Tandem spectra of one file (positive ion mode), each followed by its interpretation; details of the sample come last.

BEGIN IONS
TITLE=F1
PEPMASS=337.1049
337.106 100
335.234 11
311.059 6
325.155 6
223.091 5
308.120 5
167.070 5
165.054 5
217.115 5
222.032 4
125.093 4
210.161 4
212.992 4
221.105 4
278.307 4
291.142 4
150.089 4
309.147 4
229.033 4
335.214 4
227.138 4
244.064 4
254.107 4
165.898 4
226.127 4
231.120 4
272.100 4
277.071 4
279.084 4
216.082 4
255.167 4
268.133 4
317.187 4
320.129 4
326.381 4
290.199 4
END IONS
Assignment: Tentative composition C18H18NaO5+. Another ion of the same compound would help confirm this. tR 261 s.

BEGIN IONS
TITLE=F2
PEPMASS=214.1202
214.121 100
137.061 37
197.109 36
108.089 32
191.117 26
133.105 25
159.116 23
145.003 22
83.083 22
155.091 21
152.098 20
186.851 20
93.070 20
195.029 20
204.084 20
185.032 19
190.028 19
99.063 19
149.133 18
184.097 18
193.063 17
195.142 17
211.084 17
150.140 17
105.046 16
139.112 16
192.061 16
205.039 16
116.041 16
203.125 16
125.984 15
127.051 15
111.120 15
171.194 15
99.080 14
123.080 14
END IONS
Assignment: Ion formula C12H17NNaO+; adduct and structure open. Another ion of the same compound would help confirm this. Much of the strong signal is not assigned to this ion. tR 261 s.

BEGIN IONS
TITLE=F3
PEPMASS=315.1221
149.059 100 C9H9O2+
105.034 12 C7H5O+
139.115 7
150.060 7
214.926 6
116.037 6
207.094 5
223.085 5
78.995 5
140.073 5
146.080 5
234.095 5
123.084 5
129.146 5
164.095 5
250.224 5
297.233 4
228.061 4
106.038 4
212.108 4
143.103 4
237.094 4
243.127 4
254.215 4
95.094 4
152.022 4
200.166 4
151.051 4
210.146 4
157.141 4
135.082 4
171.108 4
200.985 4
281.127 4
288.086 4
95.045 4
END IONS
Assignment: Tentatively Diethylene glycol dibenzoate, O=C(OCCOCCOC(=O)c1ccccc1)c1ccccc1 or a related isomer (C18H18O5, [M+H]+). A better scan would help confirm this. Estimated probability 0.53. tR 261 s.
Possible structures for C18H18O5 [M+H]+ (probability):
  0.35 Diethylene glycol dibenzoate, O=C(OCCOCCOC(=O)c1ccccc1)c1ccccc1
  0.65 none of these

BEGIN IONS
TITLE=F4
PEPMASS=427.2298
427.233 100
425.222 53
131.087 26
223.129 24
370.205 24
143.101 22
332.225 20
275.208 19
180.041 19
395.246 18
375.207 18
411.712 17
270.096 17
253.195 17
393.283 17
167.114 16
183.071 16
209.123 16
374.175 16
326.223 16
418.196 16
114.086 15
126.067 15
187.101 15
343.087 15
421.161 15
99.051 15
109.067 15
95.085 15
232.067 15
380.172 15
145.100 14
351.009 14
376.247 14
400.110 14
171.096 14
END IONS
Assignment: Ion formula C20H36NaO8+; adduct and structure open. Another ion of the same compound would help confirm this. Much of the strong signal is not assigned to this ion. tR 261 s.

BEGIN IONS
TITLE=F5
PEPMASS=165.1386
138.128 100 C9H16N+ loss of HCN
111.117 74 C8H15+ loss of C2H2N2
96.082 36 C6H10N+ loss of C4H7N
165.139 24 precursor
82.064 23 C5H8N+ loss of C5H9N
138.147 17
137.049 16
163.072 16
124.081 15
91.072 14
95.049 14
139.129 14
147.117 14
93.070 13 C7H9+ loss of C3H8N2
112.124 13
105.033 12
134.056 12
106.042 11
149.019 11
109.065 11
121.103 11
143.994 10
95.022 10
163.024 9
113.033 9
83.088 8
161.839 7
113.986 6
141.032 2
END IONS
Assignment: Ion C10H17N2+, likely [M+H]+ of C10H16N2; structure open. Estimated probability 0.79. tR 263 s.
Possible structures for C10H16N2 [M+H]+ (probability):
  0.12 2,5-diisocyano-2,4-dimethylhexane, [C-]#[N+]C(C)C(C)CC(C)(C)[N+]#[C-]
  0.08 1-isocyano-4-(isocyanomethyl)heptane, [C-]#[N+]CCCC(CCC)C[N+]#[C-]
  0.80 none of these

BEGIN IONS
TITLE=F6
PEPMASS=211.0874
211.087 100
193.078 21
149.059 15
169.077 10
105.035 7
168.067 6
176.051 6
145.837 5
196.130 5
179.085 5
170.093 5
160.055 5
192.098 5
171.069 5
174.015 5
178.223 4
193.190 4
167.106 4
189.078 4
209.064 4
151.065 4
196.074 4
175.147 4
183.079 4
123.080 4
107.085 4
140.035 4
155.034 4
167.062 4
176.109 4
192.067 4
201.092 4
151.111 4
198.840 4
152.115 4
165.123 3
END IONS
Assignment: Tentative composition C13H11N2O+. tR 264 s.

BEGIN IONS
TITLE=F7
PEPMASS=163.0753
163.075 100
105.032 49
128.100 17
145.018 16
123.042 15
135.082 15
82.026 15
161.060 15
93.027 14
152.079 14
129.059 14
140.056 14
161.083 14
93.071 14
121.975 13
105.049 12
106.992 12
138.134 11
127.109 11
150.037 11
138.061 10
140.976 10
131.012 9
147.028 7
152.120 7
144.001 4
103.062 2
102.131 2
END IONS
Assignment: Tentative composition C10H11O2+. A better scan would help confirm this. Much of the strong signal is not assigned to this ion. tR 264 s.

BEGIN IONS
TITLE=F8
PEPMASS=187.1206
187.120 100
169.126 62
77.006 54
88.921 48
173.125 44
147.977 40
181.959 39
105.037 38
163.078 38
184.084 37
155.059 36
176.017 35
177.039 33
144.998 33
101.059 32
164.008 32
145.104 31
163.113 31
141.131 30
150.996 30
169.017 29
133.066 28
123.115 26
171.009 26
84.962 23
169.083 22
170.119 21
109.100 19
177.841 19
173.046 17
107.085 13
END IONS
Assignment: Tentative composition C10H16N2Na+. Another ion of the same compound would help confirm this. Much of the strong signal is not assigned to this ion. tR 264 s.

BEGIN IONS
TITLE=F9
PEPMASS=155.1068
109.101 100 C8H13+ loss of CH2O2
155.108 48 precursor
137.096 41 C9H13O+ loss of H2O
110.103 15
95.085 13 C7H11+ loss of C2H4O2
88.022 10
100.026 10
96.050 10
101.027 9
103.050 9
99.078 9
100.052 9
93.069 8 C7H9+ loss of C2H6O2
95.045 8
109.063 8
138.099 8
94.997 8
145.020 8
94.034 6
153.023 6
131.053 5
119.081 5
109.031 4
142.047 3
142.925 3
END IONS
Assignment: Ion formula C9H15O2+; adduct and structure open. A better scan would help confirm this. Estimated probability 0.97. tR 265 s.

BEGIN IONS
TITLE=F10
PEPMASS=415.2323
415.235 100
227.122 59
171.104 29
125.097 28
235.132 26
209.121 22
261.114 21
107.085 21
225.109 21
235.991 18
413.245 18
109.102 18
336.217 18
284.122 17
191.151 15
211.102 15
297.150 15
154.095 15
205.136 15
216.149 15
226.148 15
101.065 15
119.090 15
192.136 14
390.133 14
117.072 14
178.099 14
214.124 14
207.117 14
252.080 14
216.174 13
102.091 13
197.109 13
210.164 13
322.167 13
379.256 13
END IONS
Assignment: Tentative composition C21H35O8+. Another ion of the same compound would help confirm this. Much of the strong signal is not assigned to this ion. tR 265 s.

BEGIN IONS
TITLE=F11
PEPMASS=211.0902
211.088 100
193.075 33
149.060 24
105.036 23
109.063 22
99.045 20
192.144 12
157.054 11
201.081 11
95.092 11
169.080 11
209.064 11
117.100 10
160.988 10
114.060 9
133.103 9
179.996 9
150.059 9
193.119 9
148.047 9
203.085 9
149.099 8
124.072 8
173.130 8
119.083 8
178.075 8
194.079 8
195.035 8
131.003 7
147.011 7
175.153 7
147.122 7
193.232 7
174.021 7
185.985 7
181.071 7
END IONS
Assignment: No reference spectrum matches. No formula scored well. Losses from the precursor: C2H2O to 169.080. tR 266 s.

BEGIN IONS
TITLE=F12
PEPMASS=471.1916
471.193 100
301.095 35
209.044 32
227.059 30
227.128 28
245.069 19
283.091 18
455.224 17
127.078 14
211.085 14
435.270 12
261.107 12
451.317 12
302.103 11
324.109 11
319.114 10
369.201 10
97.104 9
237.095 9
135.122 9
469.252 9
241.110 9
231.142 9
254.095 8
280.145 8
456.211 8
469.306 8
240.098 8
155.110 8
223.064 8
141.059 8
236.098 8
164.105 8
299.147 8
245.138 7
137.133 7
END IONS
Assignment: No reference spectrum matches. No formula scored well. Fragments with one fitting formula: 137.133 C10H17+. tR 267 s.

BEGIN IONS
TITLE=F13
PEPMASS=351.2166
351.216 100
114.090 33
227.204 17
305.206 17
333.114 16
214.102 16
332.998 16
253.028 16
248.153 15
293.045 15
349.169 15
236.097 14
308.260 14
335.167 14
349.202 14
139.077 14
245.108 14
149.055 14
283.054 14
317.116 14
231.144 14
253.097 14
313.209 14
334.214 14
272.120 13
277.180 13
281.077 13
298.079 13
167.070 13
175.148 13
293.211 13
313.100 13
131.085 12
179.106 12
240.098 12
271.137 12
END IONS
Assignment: Tentative composition C20H31O5+. A better scan would help confirm this. Much of the strong signal is not assigned to this ion. tR 271 s.

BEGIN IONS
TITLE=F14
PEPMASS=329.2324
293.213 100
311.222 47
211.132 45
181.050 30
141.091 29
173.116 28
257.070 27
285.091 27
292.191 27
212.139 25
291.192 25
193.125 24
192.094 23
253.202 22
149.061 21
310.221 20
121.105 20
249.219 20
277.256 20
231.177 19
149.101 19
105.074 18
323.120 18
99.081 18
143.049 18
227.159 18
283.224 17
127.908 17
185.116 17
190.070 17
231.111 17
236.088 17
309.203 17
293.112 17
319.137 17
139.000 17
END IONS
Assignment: Tentative composition C18H33O5+. tR 273 s.

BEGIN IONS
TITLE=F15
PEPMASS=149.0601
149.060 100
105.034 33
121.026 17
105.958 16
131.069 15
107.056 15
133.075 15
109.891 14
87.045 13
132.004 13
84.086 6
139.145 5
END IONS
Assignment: Tentative composition C9H9O2+. tR 274 s.

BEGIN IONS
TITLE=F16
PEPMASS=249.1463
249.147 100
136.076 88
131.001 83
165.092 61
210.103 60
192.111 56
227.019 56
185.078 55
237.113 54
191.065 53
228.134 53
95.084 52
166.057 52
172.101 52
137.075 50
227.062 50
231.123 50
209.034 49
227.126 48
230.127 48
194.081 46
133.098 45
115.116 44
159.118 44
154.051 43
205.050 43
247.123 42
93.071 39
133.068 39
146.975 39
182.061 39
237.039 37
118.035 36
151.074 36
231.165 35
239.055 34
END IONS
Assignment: Tentative composition C13H22NaO3+. Another ion of the same compound would help confirm this. Much of the strong signal is not assigned to this ion. tR 276 s.

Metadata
Source: Homo sapiens
Instrument: maXis (Bruker Daltonics maXis series)
Preparation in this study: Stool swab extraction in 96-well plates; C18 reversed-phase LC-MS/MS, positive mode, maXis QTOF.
Material: human stool
Project: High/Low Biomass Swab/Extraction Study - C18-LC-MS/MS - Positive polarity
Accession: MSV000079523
